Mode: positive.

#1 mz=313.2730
57.0331 -> I=49 C3H5O+,
57.0701 -> I=100 C4H9+,
69.0704 -> I=20 C5H9+,
71.0858 -> I=35 C5H11+,
81.0688 -> I=16 C6H9+,
83.0852 -> I=19 C6H11+,
85.1013 -> I=15 C6H13+,
95.0859 -> I=30 C7H11+,
252.1216 -> I=16,
313.2740 -> I=74 precursor
Likely the lipid MG 16:0 (C19H38O4, [M+H-H2O]+). RT = 1572 s

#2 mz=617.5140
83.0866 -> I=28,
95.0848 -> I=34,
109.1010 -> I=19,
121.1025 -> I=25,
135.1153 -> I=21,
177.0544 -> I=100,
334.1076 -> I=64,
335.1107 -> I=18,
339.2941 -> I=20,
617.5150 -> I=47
Best ion formula, uncertain: C39H69O5+. A better scan would help confirm this. RT = 1572 s

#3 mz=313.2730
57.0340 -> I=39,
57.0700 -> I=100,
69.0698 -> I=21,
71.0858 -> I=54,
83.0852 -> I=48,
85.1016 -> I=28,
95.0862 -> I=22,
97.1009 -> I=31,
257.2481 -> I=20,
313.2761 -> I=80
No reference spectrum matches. Ranked ion formulas (unconfirmed): C19H37O3+, score 0.60. If C19H37O3+: assigned ions: 97.1009 C7H13+, 95.0862 C7H11+, 85.1016 C6H13+, 83.0852 C6H11+, 71.0858 C5H11+, 69.0698 C5H9+, 57.0700 C4H9+, 57.0340 C3H5O+. RT = 1572 s

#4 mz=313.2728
55.0543 -> I=16 C4H7+,
57.0333 -> I=79 C3H5O+,
57.0697 -> I=100 C4H9+,
71.0857 -> I=34 C5H11+,
81.0703 -> I=18 C6H9+,
83.0856 -> I=20 C6H11+,
85.1016 -> I=37 C6H13+,
252.1210 -> I=27,
257.2462 -> I=19 C16H33O2+ (C3H4O lost),
313.2736 -> I=65 precursor
Likely the lipid MG 16:0 (C19H38O4, [M+H-H2O]+). RT = 1572 s

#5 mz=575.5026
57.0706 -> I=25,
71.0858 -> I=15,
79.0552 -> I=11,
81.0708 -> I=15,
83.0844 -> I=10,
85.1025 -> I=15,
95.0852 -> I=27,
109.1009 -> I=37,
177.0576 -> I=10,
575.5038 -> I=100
Best ion formula, uncertain: C37H67O4+. RT = 1574 s

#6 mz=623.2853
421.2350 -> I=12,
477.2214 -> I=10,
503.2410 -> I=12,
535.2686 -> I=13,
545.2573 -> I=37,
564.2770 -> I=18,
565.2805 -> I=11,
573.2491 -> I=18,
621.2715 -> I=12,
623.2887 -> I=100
Best ion formula, uncertain: C35H44ClN2O6+. RT = 1574 s

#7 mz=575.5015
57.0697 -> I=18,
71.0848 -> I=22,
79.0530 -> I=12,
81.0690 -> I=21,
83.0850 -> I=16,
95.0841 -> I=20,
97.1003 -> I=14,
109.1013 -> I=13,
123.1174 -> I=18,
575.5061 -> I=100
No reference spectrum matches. Formula: undetermined. Fragments with one fitting formula: 109.1013 C8H13+, 97.1003 C7H13+, 83.0850 C6H11+, 71.0848 C5H11+, 57.0697 C4H9+. RT = 1574 s

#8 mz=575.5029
55.0541 -> I=18 C4H7+,
57.0700 -> I=15 C4H9+,
67.0542 -> I=20 C5H7+,
81.0695 -> I=43 C6H9+,
85.1012 -> I=22 C6H13+,
95.0843 -> I=30 C7H11+,
109.1020 -> I=24,
177.0524 -> I=15,
313.2764 -> I=16,
575.5035 -> I=100 precursor
Best ion formula, uncertain: C37H67O4+. A better scan would help confirm this. RT = 1575 s

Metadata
Organism: Nepenthes x ventrata
Mass spectrometer: Bruker Daltonics maXis series
Study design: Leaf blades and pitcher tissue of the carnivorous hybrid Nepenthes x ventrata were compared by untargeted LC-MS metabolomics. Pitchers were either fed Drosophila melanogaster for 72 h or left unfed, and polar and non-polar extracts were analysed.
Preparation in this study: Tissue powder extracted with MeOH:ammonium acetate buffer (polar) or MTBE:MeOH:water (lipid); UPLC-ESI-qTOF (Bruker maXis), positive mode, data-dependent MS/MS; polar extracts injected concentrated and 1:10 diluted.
Time: 72 h
Method: concentrated injection, positive mode
Treatment: untreated (no prey)
Extract: polar (methanol buffer)
Material: leaf blade
Data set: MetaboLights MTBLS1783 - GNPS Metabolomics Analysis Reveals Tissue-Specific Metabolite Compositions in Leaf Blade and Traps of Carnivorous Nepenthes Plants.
